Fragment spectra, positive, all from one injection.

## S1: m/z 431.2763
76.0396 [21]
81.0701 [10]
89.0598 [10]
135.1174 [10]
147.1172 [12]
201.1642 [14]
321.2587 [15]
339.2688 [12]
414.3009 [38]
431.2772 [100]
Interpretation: Best ion formula, uncertain: C24H40NaO5+. This ion alone may not settle the call. Observed at 4.0 min.

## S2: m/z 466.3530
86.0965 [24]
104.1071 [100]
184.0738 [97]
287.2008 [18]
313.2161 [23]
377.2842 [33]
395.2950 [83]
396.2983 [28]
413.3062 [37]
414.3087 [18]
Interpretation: By mass alone: 104.1071 C5H14NO+, 86.0965 C5H12N+. Often a marker: 104.1071 (choline); isomers are possible. Observed at 4.8 min.

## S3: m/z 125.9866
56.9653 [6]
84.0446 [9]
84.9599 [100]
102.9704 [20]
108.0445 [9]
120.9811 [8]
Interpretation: Probably not a sample metabolite as such: calcium adduct ion, CaC3H4NO2+. Observed at 4.9 min.

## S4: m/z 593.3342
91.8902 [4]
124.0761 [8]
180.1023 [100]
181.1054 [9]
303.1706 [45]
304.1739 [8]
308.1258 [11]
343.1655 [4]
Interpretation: Tentatively Urobilinogen, CCC1=C(C)C(Cc2[nH]c(Cc3[nH]c(CC4NC(=O)C(C)=C4CC)c(C)c3CCC(=O)O)c(CCC(=O)O)c2C)NC1=O (C33H44N4O6, [M+H]+). Observed at 4.6 min.
Structure candidates for C33H44N4O6 [M+H]+, most likely first: Urobilinogen, CCC1=C(C)C(Cc2[nH]c(Cc3[nH]c(CC4NC(=O)C(C)=C4CC)c(C)c3CCC(=O)O)c(CCC(=O)O)c2C)NC1=O 0.63; CCC1=C(C)C(Cc2[nH]c(Cc3[nH]c(CC4NC(=O)C(CC)=C4C)c(C)c3CCC(=O)O)c(CCC(=O)O)c2C)NC1=O 0.06; something else 0.31
Peak formulas, by exact mass: 124.0761 = C7H10NO+; 180.1023 = C10H14NO2+; 303.1706 = C17H23N2O3+; 308.1258 = C16H20O6+•; 343.1655 = C19H23N2O4+

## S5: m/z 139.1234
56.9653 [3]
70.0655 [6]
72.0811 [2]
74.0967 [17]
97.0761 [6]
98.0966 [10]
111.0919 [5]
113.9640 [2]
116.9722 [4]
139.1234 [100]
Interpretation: Best ion formula, uncertain: C8H15N2+. This scan alone may not settle the call. Observed at 4.6 min.
Peak formulas, by exact mass: 70.0655 = C4H8N+; 72.0811 = C4H10N+; 74.0967 = C4H12N+; 97.0761 = C5H9N2+; 98.0966 = C6H12N+; 111.0919 = C6H11N2+; 139.1234 = C8H15N2+ precursor

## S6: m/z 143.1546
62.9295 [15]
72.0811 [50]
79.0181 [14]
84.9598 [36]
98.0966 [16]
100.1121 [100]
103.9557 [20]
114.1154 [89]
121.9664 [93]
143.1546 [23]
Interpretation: C8H19N2+; most likely C8H18N2 as [M+H]+. No structure assigned. Observed at 4.8 min.
Peak formulas, by exact mass: 72.0811 = C4H10N+; 98.0966 = C6H12N+; 100.1121 = C6H14N+; 143.1546 = C8H19N2+ precursor

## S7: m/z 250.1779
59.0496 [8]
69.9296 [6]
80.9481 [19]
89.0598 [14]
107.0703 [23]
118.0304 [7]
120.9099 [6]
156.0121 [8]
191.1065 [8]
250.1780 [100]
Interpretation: The ion is C13H25NNaO2+. This ion alone may not settle the call. Observed at 5.1 min.

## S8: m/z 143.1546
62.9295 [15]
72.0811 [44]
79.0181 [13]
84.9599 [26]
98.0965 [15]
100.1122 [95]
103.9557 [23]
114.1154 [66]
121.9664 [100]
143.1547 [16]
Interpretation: C8H19N2+; most likely C8H18N2 as [M+H]+. No structure assigned. Observed at 5.0 min.
Peak formulas, by exact mass: 72.0811 = C4H10N+; 98.0965 = C6H12N+; 100.1122 = C6H14N+; 143.1547 = C8H19N2+ precursor

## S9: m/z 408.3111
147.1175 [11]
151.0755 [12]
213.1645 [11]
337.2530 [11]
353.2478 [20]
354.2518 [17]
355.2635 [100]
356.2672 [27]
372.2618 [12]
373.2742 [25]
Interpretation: C24H42NO4+; most likely C24H38O4 as [M+NH4]+. No structure assigned. Observed at 3.9 min.
Structure candidates for C24H38O4 [M+NH4]+, most likely first: Apocholic acid, CC(CCC(=O)O)C1CCC2=C3CCC4CC(O)CCC4(C)C3CC(O)C21C 0.27; 7alpha-hydroxy-3-oxo-5beta-cholan-24-oate, CC(CCC(=O)O)C1CCC2C3C(O)CC4CC(=O)CCC4(C)C3CCC12C 0.16; something else 0.57
Peak formulas, by exact mass: 147.1175 = C11H15+; 151.0755 = C9H11O2+; 213.1645 = C16H21+; 337.2530 = C24H33O+; 355.2635 = C24H35O2+; 373.2742 = C24H37O3+

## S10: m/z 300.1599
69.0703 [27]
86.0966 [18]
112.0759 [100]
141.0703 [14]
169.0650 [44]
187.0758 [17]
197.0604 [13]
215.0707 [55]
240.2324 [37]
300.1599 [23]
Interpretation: Tentatively O=C(C=CC=CC=Cc1ccc(O)c(O)c1)N1CCCCC1 (C18H21NO3, [M+H]+). Observed at 4.2 min.
Structure candidates for C18H21NO3 [M+H]+, most likely first: O=C(C=CC=CC=Cc1ccc(O)c(O)c1)N1CCCCC1 0.55; something else 0.45
Peak formulas, by exact mass: 69.0703 = C5H9+; 86.0966 = C5H12N+; 112.0759 = C6H10NO+; 141.0703 = C11H9+; 169.0650 = C12H9O+; 187.0758 = C12H11O2+; 197.0604 = C13H9O2+; 215.0707 = C13H11O3+; 300.1599 = C18H22NO3+ precursor

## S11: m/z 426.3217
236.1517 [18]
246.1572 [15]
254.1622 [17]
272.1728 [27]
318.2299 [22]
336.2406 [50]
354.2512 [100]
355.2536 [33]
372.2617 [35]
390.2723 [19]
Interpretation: The ion is C24H44NO5+. This scan alone may not settle the call. Much of the strong signal is not assigned to this ion. Observed at 4.0 min.

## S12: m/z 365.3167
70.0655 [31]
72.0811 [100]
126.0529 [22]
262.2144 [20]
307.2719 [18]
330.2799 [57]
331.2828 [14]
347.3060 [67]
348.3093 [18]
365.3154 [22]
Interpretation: A weak lead: FA 18:3;O amide of putrescine, C22H40N2O2, [M+H]+. Observed at 4.2 min.
Peak formulas, by exact mass: 70.0655 = C4H8N+; 72.0811 = C4H10N+; 330.2799 = C22H36NO+; 347.3060 = C22H39N2O+; 365.3154 = C22H41N2O2+ precursor

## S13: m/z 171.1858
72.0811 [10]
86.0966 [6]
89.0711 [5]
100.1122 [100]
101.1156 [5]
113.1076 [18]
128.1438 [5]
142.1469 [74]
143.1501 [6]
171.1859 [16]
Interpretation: C10H23N2+; most likely C10H22N2 as [M+H]+. No structure assigned. Observed at 4.2 min.
Structure candidates for C10H22N2 [M+H]+, most likely first: N,N,N',N'-tetraethylethene-1,2-diamine, CCN(C=CN(CC)CC)CC 0.17; something else 0.83
Peak formulas, by exact mass: 72.0811 = C4H10N+; 86.0966 = C5H12N+; 100.1122 = C6H14N+; 113.1076 = C6H13N2+; 128.1438 = C8H18N+; 171.1859 = C10H23N2+ precursor

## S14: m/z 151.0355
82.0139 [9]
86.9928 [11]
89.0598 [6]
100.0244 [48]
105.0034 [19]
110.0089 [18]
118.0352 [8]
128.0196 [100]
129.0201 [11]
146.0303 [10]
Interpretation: Probably not a sample metabolite as such: magnesium adduct ion, MgC5H7N2O2+. Observed at 5.1 min.

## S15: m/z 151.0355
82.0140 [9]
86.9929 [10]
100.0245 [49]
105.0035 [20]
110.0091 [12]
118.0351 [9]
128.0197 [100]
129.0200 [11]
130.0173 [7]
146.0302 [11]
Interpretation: Probably not a sample metabolite as such: magnesium adduct ion, MgC5H7N2O2+. Observed at 4.4 min.

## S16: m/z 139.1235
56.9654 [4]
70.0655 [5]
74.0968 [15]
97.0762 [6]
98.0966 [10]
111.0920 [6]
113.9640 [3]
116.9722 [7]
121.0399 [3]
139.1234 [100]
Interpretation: Best ion formula, uncertain: C8H15N2+. This scan alone may not settle the call. Observed at 4.9 min.
Peak formulas, by exact mass: 70.0655 = C4H8N+; 74.0968 = C4H12N+; 97.0762 = C5H9N2+; 98.0966 = C6H12N+; 111.0920 = C6H11N2+; 139.1234 = C8H15N2+ precursor

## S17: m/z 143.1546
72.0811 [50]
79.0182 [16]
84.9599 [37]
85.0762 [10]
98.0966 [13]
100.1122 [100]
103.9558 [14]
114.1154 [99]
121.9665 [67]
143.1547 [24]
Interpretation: C8H19N2+; most likely C8H18N2 as [M+H]+. No structure assigned. Observed at 4.5 min.
Peak formulas, by exact mass: 72.0811 = C4H10N+; 85.0762 = C4H9N2+; 98.0966 = C6H12N+; 100.1122 = C6H14N+; 143.1547 = C8H19N2+ precursor

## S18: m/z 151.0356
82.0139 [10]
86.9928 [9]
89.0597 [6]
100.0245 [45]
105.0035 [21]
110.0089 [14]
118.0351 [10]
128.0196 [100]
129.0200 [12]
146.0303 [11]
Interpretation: Probably not a sample metabolite as such: magnesium adduct ion, MgC5H7N2O2+. Observed at 4.8 min.

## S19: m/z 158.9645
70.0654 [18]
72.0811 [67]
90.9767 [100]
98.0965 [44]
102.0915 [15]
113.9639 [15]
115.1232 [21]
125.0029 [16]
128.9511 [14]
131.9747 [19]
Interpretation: Not annotated. Observed at 5.1 min.

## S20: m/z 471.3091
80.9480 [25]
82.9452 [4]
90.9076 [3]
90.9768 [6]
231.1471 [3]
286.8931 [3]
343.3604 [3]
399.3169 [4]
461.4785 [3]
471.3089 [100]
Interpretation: Best ion formula, uncertain: C29H43O5+. This scan alone may not settle the call. Observed at 4.7 min.

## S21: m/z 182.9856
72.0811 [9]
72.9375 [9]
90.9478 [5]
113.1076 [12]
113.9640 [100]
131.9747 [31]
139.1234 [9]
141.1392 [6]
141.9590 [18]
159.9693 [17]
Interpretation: Reads as inorganic or metal-containing ion. Observed at 4.5 min.

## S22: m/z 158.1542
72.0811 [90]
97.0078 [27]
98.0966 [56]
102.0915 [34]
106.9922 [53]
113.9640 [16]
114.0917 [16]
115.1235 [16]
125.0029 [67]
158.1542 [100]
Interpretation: Best ion formula, uncertain: C9H20NO+. Observed at 4.4 min.
Peak formulas, by exact mass: 72.0811 = C4H10N+; 98.0966 = C6H12N+; 102.0915 = C5H12NO+; 114.0917 = C6H12NO+; 158.1542 = C9H20NO+ precursor

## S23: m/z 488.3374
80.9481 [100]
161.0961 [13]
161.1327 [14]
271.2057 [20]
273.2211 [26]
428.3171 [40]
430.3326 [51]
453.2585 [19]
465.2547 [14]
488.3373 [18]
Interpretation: Best ion formula, uncertain: C29H46NO5+. Observed at 3.9 min.
Structure candidates for C29H45NO5 [M+H]+, most likely first: CC(=O)OC1C(OC2CCC3(C)C(=CCC4C5CCC(=O)C5(C)CCC43)C2)OC(C)CC1N(C)C 0.04; CC(=O)OC1CCC2(C)C(CCC3C2CCC2(C)C3CC3OC4(OCC(C)CC4=NO)C(C)C32)C1 0.03; CC(=O)OC1CCC2(C)C(CCC3C2CCC2(C)C3CC3OC4(CC(C)CO4)C(=O)NC(C)C32)C1 0.03; something else 0.90
Peak formulas, by exact mass: 161.0961 = C11H13O+; 161.1327 = C12H17+; 271.2057 = C19H27O+; 273.2211 = C19H29O+; 428.3171 = C27H42NO3+; 430.3326 = C27H44NO3+; 488.3373 = C29H46NO5+ precursor

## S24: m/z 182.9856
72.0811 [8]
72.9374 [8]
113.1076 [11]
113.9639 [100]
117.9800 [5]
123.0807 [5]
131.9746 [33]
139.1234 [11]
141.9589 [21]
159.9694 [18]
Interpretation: Reads as inorganic or metal-containing ion. Observed at 4.7 min.

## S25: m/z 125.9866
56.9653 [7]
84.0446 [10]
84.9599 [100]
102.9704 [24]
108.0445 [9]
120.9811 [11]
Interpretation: Probably not a sample metabolite as such: calcium adduct ion, CaC3H4NO2+. Observed at 4.7 min.

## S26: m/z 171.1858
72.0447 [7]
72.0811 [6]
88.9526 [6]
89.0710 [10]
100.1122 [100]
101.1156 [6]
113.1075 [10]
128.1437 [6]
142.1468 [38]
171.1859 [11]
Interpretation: C10H23N2+; most likely C10H22N2 as [M+H]+. No structure assigned. Observed at 5.1 min.
Structure candidates for C10H22N2 [M+H]+, most likely first: N,N,N',N'-tetraethylethene-1,2-diamine, CCN(C=CN(CC)CC)CC 0.17; something else 0.83
Peak formulas, by exact mass: 72.0811 = C4H10N+; 100.1122 = C6H14N+; 113.1075 = C6H13N2+; 128.1437 = C8H18N+; 171.1859 = C10H23N2+ precursor

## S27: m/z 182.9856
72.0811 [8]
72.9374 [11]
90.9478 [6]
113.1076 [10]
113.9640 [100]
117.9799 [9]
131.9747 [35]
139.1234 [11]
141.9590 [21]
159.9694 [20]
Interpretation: Reads as inorganic or metal-containing ion. Observed at 5.0 min.

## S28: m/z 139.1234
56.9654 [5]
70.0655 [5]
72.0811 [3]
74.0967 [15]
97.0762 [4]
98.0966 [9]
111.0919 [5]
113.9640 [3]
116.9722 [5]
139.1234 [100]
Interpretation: Best ion formula, uncertain: C8H15N2+. This scan alone may not settle the call. Observed at 4.8 min.
Peak formulas, by exact mass: 70.0655 = C4H8N+; 72.0811 = C4H10N+; 74.0967 = C4H12N+; 97.0762 = C5H9N2+; 98.0966 = C6H12N+; 111.0919 = C6H11N2+; 139.1234 = C8H15N2+ precursor

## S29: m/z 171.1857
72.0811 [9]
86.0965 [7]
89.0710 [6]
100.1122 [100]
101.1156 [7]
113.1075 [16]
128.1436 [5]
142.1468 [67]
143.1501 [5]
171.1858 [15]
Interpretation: C10H23N2+; most likely C10H22N2 as [M+H]+. No structure assigned. Observed at 4.3 min.
Structure candidates for C10H22N2 [M+H]+, most likely first: N,N,N',N'-tetraethylethene-1,2-diamine, CCN(C=CN(CC)CC)CC 0.17; something else 0.83
Peak formulas, by exact mass: 72.0811 = C4H10N+; 86.0965 = C5H12N+; 100.1122 = C6H14N+; 113.1075 = C6H13N2+; 128.1436 = C8H18N+; 171.1858 = C10H23N2+ precursor

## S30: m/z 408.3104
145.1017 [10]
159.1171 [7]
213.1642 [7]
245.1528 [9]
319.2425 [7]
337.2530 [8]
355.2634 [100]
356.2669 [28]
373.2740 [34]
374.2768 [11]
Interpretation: [M+NH4]+ of C24H38O4; a weak lead is 7alpha-hydroxy-3-oxo-5beta-cholan-24-oate, CC(CCC(=O)O)C1CCC2C3C(O)CC4CC(=O)CCC4(C)C3CCC12C or something close to it. Observed at 4.3 min.
Structure candidates for C24H38O4 [M+NH4]+, most likely first: Apocholic acid, CC(CCC(=O)O)C1CCC2=C3CCC4CC(O)CCC4(C)C3CC(O)C21C 0.30; 7alpha-hydroxy-3-oxo-5beta-cholan-24-oate, CC(CCC(=O)O)C1CCC2C3C(O)CC4CC(=O)CCC4(C)C3CCC12C 0.12; something else 0.58
Peak formulas, by exact mass: 145.1017 = C11H13+; 159.1171 = C12H15+; 213.1642 = C16H21+; 319.2425 = C24H31+; 337.2530 = C24H33O+; 355.2634 = C24H35O2+; 373.2740 = C24H37O3+

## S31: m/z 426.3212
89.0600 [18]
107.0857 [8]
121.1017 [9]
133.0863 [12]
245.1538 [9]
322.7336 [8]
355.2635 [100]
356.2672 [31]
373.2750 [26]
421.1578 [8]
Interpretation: [M+NH4]+ of C24H40O5; a weak lead is cholic acid, CC(CCC(=O)O)C1CCC2C3C(O)CC4CC(O)CCC4(C)C3CC(O)C12C or something close to it. Observed at 5.0 min.
Peak formulas, by exact mass: 107.0857 = C8H11+; 121.1017 = C9H13+; 355.2635 = C24H35O2+; 373.2750 = C24H37O3+

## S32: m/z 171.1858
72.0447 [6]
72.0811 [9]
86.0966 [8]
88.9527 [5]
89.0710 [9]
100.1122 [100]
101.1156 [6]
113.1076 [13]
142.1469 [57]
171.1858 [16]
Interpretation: C10H23N2+; most likely C10H22N2 as [M+H]+. No structure assigned. Observed at 4.7 min.
Structure candidates for C10H22N2 [M+H]+, most likely first: N,N,N',N'-tetraethylethene-1,2-diamine, CCN(C=CN(CC)CC)CC 0.17; something else 0.83
Peak formulas, by exact mass: 72.0811 = C4H10N+; 86.0966 = C5H12N+; 100.1122 = C6H14N+; 113.1076 = C6H13N2+; 171.1858 = C10H23N2+ precursor

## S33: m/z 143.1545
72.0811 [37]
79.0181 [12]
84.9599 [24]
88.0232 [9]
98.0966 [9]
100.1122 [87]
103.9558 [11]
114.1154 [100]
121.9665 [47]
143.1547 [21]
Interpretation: C8H19N2+; most likely C8H18N2 as [M+H]+. No structure assigned. Observed at 4.2 min.
Peak formulas, by exact mass: 72.0811 = C4H10N+; 98.0966 = C6H12N+; 100.1122 = C6H14N+; 143.1547 = C8H19N2+ precursor

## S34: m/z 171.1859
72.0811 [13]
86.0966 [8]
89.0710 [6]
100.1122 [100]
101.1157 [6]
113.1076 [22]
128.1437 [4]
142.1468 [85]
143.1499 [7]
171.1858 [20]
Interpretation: C10H23N2+; most likely C10H22N2 as [M+H]+. No structure assigned. Observed at 4.0 min.
Structure candidates for C10H22N2 [M+H]+, most likely first: N,N,N',N'-tetraethylethene-1,2-diamine, CCN(C=CN(CC)CC)CC 0.17; something else 0.83
Peak formulas, by exact mass: 72.0811 = C4H10N+; 86.0966 = C5H12N+; 100.1122 = C6H14N+; 113.1076 = C6H13N2+; 128.1437 = C8H18N+; 171.1858 = C10H23N2+ precursor

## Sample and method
Organism or sample type: Homo sapiens
Instrument: Q Exactive
Study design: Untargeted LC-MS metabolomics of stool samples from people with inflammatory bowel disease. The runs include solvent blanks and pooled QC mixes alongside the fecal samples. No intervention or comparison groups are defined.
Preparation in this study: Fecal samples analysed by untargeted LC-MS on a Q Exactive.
Clinical group: inflammatory bowel disease
Material: feces
Dataset: IBD Stool Samples Metabolomics
Tags: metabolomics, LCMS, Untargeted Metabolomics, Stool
